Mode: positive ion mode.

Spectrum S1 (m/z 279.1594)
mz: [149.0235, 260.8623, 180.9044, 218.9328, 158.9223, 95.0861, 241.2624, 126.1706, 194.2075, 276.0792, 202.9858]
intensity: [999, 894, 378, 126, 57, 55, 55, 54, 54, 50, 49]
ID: Ion formula C16H23O4+; adduct and structure open. This scan alone may not settle the call. Elutes at 1.8 min.

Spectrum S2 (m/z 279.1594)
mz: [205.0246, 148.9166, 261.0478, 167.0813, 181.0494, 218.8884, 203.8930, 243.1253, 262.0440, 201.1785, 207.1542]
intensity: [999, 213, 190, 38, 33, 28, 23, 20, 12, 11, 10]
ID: Ion formula C16H23O4+; adduct and structure open. This scan alone may not settle the call. Some main peaks are unassigned, so the spectrum may be mixed. Elutes at 1.8 min.

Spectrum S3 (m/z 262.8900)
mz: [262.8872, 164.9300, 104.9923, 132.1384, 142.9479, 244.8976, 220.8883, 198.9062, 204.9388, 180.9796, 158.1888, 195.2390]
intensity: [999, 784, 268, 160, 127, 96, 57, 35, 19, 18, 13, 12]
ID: Likely inorganic or metal-containing ion. (p = 0.80). Elutes at 1.9 min.

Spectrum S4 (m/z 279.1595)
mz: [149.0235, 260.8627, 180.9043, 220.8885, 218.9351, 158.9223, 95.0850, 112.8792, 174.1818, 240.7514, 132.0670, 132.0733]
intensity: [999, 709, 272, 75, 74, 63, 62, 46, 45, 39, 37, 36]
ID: Ion C16H23O4+, likely [M+H]+ of C16H22O4; structure open. Likely class: Benzene and substituted derivatives. This scan alone may not settle the call. (p = 0.91). Elutes at 1.9 min.
Peak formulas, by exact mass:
- 149.0235: C8H5O3+
- 95.0850: C7H11+
Chance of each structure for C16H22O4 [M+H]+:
- Dibutyl phthalate, CCCCOC(=O)c1ccccc1C(=O)OCCCC, p=0.30
- Diisobutyl phthalate, CC(C)COC(=O)c1ccccc1C(=O)OCC(C)C, p=0.10
- MEHP, CCCCC(CC)COC(=O)c1ccccc1C(=O)O, p=0.07
- Octyl hydrogen phthalate, CCCCCCCCOC(=O)c1ccccc1C(=O)O, p=0.05
- not listed, p=0.48

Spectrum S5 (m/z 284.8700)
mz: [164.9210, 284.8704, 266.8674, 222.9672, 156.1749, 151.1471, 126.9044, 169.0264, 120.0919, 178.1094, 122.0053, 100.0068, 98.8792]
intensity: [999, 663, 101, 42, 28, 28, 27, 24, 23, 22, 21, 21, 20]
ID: Likely inorganic or metal-containing ion. (p = 0.80). Elutes at 2.1 min.

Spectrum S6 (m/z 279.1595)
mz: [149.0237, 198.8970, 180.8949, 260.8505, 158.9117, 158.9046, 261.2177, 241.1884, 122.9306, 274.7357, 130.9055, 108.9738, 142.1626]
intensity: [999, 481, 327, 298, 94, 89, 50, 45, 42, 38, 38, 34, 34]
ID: Best ion formula, uncertain: C16H23O4+. This scan alone may not settle the call. Elutes at 2.2 min.

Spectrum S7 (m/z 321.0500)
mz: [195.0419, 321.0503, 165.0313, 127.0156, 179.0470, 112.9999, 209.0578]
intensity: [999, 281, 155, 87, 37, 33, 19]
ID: Tentative formulas, best first: C8H19O9P2+ (100% of fragment height); C14H15ClNaO5+ (100% of fragment height). The first would be C8H18O9P2 as [M+H]+. Assuming C8H19O9P2+: peaks explained: 195.0419 C6H12O5P+, 165.0313 C5H10O4P+, 127.0156 C2H8O4P+. Elutes at 2.5 min.

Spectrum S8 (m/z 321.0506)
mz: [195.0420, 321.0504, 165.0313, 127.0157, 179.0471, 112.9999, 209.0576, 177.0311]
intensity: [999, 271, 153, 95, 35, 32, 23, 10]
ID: Tentative formulas, best first: C8H19O9P2+ (100% of fragment height). Elutes at 2.7 min.

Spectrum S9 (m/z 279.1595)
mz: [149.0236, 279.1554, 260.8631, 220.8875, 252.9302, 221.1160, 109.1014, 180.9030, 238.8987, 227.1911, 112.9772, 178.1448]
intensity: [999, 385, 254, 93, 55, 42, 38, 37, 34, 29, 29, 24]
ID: Ion C16H23O4+, likely [M+H]+ of C16H22O4; structure open. Likely class: Benzene and substituted derivatives. (p = 0.85). Elutes at 3.0 min.
Peak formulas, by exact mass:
- 149.0236: C8H5O3+
Chance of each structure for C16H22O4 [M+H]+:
- Dibutyl phthalate, CCCCOC(=O)c1ccccc1C(=O)OCCCC, p=0.30
- MEHP, CCCCC(CC)COC(=O)c1ccccc1C(=O)O, p=0.11
- Diisobutyl phthalate, CC(C)COC(=O)c1ccccc1C(=O)OCC(C)C, p=0.10
- Octyl hydrogen phthalate, CCCCCCCCOC(=O)c1ccccc1C(=O)O, p=0.06
- not listed, p=0.43

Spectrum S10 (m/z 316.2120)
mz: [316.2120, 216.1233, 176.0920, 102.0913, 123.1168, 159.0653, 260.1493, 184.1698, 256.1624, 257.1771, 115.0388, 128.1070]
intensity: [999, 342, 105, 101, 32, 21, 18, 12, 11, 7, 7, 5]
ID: Tentatively COC(=O)CCC(=O)OCCN1C(C)(C)CC(O)CC1(C)C (C16H29NO5, [M+H]+). (p = 0.64). Elutes at 3.1 min.
Peak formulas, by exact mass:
- 316.2120: C16H30NO5+ (precursor)
- 260.1493: C12H22NO5+ (loss of C4H8)
- 216.1233: C10H18NO4+
- 176.0920: C7H14NO4+
- 159.0653: C7H11O4+
- 123.1168: C9H15+
- 102.0913: C5H12NO+
Chance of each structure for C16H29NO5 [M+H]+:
- COC(=O)CCC(=O)OCCN1C(C)(C)CC(O)CC1(C)C, p=0.64
- C=C(CC(=O)OC)OOCCN1C(C)(C)CC(O)CC1(C)C, p=0.06
- COC(=O)CCC(=O)OCCN1C(C)(C)CCC(O)C1(C)C, p=0.03
- not listed, p=0.27

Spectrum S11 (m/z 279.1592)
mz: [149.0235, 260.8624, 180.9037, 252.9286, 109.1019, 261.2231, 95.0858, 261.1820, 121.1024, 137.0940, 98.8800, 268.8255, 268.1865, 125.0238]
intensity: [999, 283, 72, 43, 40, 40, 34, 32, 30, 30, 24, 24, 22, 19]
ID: Ion C16H23O4+, likely [M+H]+ of C16H22O4; structure open. Likely class: Benzene and substituted derivatives. (p = 0.86). Elutes at 3.2 min.
Peak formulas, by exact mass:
- 149.0235: C8H5O3+
- 109.1019: C8H13+
Chance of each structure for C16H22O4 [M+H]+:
- Dibutyl phthalate, CCCCOC(=O)c1ccccc1C(=O)OCCCC, p=0.30
- MEHP, CCCCC(CC)COC(=O)c1ccccc1C(=O)O, p=0.11
- Diisobutyl phthalate, CC(C)COC(=O)c1ccccc1C(=O)OCC(C)C, p=0.10
- Octyl hydrogen phthalate, CCCCCCCCOC(=O)c1ccccc1C(=O)O, p=0.06
- not listed, p=0.43

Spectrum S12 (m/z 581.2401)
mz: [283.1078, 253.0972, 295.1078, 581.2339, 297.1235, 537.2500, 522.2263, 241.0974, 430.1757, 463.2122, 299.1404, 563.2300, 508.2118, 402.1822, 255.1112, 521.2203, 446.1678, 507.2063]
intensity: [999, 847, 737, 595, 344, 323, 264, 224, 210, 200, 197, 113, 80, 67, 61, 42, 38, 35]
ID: Neutral losses: H2O to 563.2300, CO2 to 537.2500. Tentative formulas, best first: C32H38ClN2O6+ (100% of fragment height). Elutes at 3.2 min.

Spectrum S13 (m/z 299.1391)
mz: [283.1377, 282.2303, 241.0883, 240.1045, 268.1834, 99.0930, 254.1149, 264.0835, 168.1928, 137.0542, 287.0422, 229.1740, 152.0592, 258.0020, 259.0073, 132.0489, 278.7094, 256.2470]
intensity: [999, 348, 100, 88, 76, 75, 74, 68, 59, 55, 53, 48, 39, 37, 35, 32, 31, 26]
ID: Best ion formula, uncertain: C17H19N2O3+. This scan alone may not settle the call. Some main peaks are unassigned, so the spectrum may be mixed. Elutes at 3.3 min.

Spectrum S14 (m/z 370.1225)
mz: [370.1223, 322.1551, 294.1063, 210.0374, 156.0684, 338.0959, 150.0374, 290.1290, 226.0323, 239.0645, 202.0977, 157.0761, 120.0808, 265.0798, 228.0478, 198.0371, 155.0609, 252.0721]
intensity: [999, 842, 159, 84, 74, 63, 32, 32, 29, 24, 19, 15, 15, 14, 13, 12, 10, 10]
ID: Tentative formulas, best first: C16H21FN3O4S+ (100% of fragment height); C19H20N3O3S+ (100% of fragment height). The first would be C16H20FN3O4S as [M+H]+. Assuming C16H21FN3O4S+: fragments: 338.0959 C15H17FN3O3S+, 322.1551 C16H21FN3O3+, 294.1063 C14H17FN3OS+, 210.0374 C13H8NS+. Elutes at 3.3 min.

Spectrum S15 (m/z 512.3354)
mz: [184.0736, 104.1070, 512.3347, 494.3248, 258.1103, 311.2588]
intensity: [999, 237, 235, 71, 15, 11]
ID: A weak lead: LPC 16:0;O, C24H50NO8P, [M+H]+. (p = 0.99). Elutes at 3.5 min.
Peak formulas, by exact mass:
- 512.3347: C24H51NO8P+ (precursor)
- 494.3248: C24H49NO7P+ (loss of H2O)
- 184.0736: C5H15NO4P+
- 104.1070: C5H14NO+

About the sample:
MS platform: LTQ Velos ETD
Study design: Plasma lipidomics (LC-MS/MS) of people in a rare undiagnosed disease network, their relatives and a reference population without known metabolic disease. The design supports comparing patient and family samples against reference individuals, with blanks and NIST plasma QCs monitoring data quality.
Run type: pooled QC
Method: LC-MS/MS lipidomics positive mode
Data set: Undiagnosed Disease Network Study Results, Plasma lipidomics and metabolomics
